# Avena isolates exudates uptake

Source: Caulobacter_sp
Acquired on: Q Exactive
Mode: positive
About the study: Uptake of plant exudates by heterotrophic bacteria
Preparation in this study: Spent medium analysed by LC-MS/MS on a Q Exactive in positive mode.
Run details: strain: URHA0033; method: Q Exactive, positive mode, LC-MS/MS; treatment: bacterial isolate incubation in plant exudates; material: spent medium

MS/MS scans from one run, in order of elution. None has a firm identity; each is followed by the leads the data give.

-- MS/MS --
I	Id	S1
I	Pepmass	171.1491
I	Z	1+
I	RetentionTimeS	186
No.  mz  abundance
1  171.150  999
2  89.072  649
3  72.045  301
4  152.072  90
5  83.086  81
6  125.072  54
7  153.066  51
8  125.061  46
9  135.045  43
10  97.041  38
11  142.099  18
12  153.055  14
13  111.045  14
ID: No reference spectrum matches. Formula: undetermined. Fragments with one fitting formula: 89.072 C3H9N2O+, 83.086 C6H11+, 72.045 C3H6NO+.

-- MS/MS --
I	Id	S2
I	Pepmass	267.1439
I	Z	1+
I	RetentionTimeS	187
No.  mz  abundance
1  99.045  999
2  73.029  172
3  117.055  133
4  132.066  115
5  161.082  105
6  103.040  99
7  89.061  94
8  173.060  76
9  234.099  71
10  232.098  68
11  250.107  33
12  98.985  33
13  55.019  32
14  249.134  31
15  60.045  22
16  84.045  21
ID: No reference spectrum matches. Formula: undetermined. Fragments with one fitting formula: 132.066 C5H10NO3+, 117.055 C5H9O3+, 103.040 C4H7O3+, 99.045 C5H7O2+, 89.061 C4H9O2+, 73.029 C3H5O2+.

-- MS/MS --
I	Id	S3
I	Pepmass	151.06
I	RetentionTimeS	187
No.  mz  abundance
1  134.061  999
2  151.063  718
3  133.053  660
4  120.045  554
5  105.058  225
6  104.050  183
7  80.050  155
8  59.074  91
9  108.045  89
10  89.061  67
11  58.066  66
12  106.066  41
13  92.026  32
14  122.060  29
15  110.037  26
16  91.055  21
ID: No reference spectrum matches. Formula: undetermined. Fragments with one fitting formula: 89.061 C4H9O2+, 58.066 C3H8N+.

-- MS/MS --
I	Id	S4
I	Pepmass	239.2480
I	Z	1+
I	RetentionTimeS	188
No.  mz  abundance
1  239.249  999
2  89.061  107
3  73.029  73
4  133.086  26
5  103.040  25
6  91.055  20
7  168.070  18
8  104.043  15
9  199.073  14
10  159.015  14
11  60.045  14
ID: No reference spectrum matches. Formula: undetermined.

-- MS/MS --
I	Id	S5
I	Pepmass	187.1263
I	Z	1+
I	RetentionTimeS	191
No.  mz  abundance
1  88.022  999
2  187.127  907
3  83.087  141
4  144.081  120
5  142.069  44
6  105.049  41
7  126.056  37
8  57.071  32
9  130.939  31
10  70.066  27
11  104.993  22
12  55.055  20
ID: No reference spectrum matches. Formula: undetermined. Fragments with one fitting formula: 83.087 C6H11+.

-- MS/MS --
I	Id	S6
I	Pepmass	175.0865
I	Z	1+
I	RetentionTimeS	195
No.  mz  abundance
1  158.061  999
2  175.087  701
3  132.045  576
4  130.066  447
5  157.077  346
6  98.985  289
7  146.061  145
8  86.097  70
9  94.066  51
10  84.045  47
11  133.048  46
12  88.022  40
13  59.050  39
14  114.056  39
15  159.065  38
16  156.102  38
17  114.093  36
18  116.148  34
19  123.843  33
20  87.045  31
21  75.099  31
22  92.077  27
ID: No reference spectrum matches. Formula: undetermined. Fragments with one fitting formula: 157.077 C10H9N2+, 130.066 C9H8N+, 94.066 C6H8N+. Possible markers: 130.066 (indole methylene).

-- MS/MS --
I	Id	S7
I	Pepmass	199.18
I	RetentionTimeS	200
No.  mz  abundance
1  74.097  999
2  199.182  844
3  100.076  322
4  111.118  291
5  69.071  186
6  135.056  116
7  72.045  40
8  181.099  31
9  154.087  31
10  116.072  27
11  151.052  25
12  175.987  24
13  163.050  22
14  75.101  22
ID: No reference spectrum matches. Formula: undetermined. Fragments with one fitting formula: 111.118 C8H15+, 100.076 C5H10NO+, 74.097 C4H12N+, 69.071 C5H9+.

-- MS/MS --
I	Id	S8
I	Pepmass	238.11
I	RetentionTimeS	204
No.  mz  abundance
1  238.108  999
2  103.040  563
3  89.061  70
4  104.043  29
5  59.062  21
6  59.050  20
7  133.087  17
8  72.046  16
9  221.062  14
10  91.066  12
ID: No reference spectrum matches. Formula: undetermined. Fragments with one fitting formula: 103.040 C4H7O3+, 89.061 C4H9O2+.

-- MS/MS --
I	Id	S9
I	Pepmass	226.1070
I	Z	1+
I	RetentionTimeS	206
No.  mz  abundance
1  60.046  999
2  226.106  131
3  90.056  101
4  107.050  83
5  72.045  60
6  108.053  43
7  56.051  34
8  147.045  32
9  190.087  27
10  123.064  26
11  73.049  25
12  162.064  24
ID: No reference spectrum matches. Formula: undetermined. Fragments with one fitting formula: 107.050 C7H7O+, 90.056 C3H8NO2+, 72.045 C3H6NO+, 60.046 C2H6NO+.

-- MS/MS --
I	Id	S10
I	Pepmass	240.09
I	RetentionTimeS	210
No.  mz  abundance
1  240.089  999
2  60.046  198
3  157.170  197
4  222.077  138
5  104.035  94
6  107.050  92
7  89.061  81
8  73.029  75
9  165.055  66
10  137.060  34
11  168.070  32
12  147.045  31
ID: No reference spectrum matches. Formula: undetermined. Fragments with one fitting formula: 107.050 C7H7O+, 104.035 C3H6NO3+, 89.061 C4H9O2+, 73.029 C3H5O2+, 60.046 C2H6NO+. Possible markers: 89.061 (polyethylene glycol unit).

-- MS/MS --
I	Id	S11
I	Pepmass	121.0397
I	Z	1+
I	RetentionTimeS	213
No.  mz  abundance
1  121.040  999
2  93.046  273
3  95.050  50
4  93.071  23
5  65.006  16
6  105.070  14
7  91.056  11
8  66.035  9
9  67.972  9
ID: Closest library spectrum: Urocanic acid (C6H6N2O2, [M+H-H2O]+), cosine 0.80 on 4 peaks; too weak to name it. Formula: undetermined.

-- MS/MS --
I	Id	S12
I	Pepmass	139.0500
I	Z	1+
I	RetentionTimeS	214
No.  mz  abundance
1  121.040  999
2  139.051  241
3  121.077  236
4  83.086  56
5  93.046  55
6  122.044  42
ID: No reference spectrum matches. Formula: undetermined.

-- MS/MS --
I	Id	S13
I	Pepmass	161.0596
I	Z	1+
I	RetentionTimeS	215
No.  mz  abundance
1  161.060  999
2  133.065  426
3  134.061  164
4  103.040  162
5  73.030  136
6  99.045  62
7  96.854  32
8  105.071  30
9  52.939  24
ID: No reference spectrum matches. Formula: undetermined. Fragments with one fitting formula: 105.071 C8H9+, 99.045 C5H7O2+, 73.030 C3H5O2+.

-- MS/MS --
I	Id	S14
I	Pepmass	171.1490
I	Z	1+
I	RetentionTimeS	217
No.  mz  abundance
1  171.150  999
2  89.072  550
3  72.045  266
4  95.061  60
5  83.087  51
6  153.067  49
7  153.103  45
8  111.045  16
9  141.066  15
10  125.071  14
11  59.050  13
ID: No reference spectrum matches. Formula: undetermined. Fragments with one fitting formula: 89.072 C3H9N2O+, 83.087 C6H11+, 72.045 C3H6NO+.

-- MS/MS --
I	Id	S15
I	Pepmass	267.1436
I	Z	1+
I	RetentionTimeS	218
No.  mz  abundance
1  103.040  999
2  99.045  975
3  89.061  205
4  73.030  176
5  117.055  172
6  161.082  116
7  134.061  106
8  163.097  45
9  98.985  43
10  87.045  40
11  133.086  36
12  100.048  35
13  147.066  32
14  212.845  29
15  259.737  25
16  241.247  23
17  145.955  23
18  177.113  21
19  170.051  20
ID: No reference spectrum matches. Formula: undetermined. Fragments with one fitting formula: 117.055 C5H9O3+, 103.040 C4H7O3+, 99.045 C5H7O2+, 89.061 C4H9O2+, 73.030 C3H5O2+. Possible markers: 89.061 (polyethylene glycol unit).

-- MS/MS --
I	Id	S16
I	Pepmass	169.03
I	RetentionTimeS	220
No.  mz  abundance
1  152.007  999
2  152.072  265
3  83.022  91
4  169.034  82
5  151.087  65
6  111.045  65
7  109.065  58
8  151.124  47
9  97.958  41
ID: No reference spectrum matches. Formula: undetermined.

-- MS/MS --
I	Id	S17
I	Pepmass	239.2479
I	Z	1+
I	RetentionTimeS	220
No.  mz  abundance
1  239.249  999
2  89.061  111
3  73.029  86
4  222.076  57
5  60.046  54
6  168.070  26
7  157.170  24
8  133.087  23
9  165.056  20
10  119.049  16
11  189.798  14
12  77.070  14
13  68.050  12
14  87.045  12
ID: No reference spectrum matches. Formula: undetermined. Fragments with one fitting formula: 157.170 C9H21N2+, 68.050 C4H6N+.

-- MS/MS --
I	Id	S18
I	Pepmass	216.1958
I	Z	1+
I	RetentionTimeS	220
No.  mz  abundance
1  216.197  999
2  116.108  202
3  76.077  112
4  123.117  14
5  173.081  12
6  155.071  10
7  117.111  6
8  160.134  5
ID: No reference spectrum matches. Formula: undetermined. Fragments with one fitting formula: 116.108 C6H14NO+, 76.077 C3H10NO+.

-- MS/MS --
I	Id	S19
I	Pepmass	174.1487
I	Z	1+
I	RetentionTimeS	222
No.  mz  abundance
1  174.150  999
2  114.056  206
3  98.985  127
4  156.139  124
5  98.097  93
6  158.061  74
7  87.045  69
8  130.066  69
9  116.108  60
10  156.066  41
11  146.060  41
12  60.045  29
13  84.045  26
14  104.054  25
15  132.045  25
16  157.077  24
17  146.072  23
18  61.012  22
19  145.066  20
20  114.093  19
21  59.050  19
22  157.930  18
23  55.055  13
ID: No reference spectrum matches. Formula: undetermined. Fragments with one fitting formula: 116.108 C6H14NO+, 114.093 C6H12NO+, 98.097 C6H12N+, 87.045 C4H7O2+, 60.045 C2H6NO+, 59.050 C3H7O+, 55.055 C4H7+.
